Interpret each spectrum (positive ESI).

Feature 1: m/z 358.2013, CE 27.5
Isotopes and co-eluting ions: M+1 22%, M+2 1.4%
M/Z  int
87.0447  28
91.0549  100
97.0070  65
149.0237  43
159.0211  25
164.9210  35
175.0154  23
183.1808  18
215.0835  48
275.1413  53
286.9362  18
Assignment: Best ion formula, uncertain: C21H28NO4+. A better scan would help confirm this. Elutes at 12.0 min.

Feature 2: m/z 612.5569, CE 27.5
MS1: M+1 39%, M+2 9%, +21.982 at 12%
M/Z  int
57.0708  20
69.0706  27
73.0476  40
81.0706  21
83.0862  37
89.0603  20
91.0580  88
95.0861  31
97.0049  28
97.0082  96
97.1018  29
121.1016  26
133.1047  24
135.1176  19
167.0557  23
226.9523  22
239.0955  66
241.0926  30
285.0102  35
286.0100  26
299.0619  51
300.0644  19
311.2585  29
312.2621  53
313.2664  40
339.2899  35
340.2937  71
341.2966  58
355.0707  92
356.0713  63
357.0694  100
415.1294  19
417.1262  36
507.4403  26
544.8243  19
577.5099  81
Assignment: Composition C37H74NO5+; not identified further. Some main peaks are unassigned, so the spectrum may be mixed. Elutes at 12.0 min.

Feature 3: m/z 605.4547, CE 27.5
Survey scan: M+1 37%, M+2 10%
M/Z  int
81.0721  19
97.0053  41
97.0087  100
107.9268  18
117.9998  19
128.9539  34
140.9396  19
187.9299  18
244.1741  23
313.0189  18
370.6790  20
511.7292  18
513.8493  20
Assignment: Composition C35H66KO5+; not identified further. Another ion of the same compound would help confirm this. Some main peaks are unassigned, so the spectrum may be mixed. Elutes at 12.0 min.

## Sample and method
Species: Homo sapiens
MS platform: Thermo Q Exactive Orbitrap
Strain: TERT-hWA
Time: day 12
Material: Adipocyte spheroids
Treatment: adipogenic differentiation cocktail
Extract: hexane phase
Method: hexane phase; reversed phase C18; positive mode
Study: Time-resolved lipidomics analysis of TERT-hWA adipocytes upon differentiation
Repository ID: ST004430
